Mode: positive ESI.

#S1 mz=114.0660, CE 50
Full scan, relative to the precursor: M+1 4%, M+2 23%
strong (>30%): 114.0660 [C4H8N3O+ precursor] 44.0494 [C2H6N+ (C2H2N2O lost)]
medium (5-30%): 72.0808 86.0710 [C3H8N3+ (CO lost)]
weak (<5%): 43.0177 58.0650 86.0601
What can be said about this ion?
[M+H]+ of C4H7N3O, probably Creatinine, CN1CC(=O)NC1=N. Class: Carboxylic acids and derivatives. (p = 0.87). Eluted at 568 s.
Chance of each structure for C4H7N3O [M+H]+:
87% Creatinine, CN1CC(=O)NC1=N
13% other

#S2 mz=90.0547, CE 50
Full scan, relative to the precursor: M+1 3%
strong (>30%): 44.0494 [C2H6N+ (CH2O2 lost)] 72.0807
medium (5-30%): 60.0444 [C2H6NO+ (CH2O lost)] 54.9037 41.9086
Identity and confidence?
Likely formula C3H7NO2 ([M+H]+, ion C3H8NO2+). (p = 0.84). Eluted at 569 s.
Chance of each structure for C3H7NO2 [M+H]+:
17% Sarcosine, CNCC(=O)O
83% other

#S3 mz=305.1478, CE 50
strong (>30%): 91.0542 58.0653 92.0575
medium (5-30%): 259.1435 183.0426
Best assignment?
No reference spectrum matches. Formula: undetermined. Small ions: 91.0542 C7H7+, 58.0653 C3H8N+. Often a marker: 91.0542 (benzyl or tropylium); isomers are possible. The spectrum may be mixed. Eluted at 570 s.

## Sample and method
Source: Homo sapiens (uninfected)
MS platform: Thermo Orbitrap Exploris 240
Time: 12 h
Material: red blood cells
Health: uninfected
Dose: 41 µM
Run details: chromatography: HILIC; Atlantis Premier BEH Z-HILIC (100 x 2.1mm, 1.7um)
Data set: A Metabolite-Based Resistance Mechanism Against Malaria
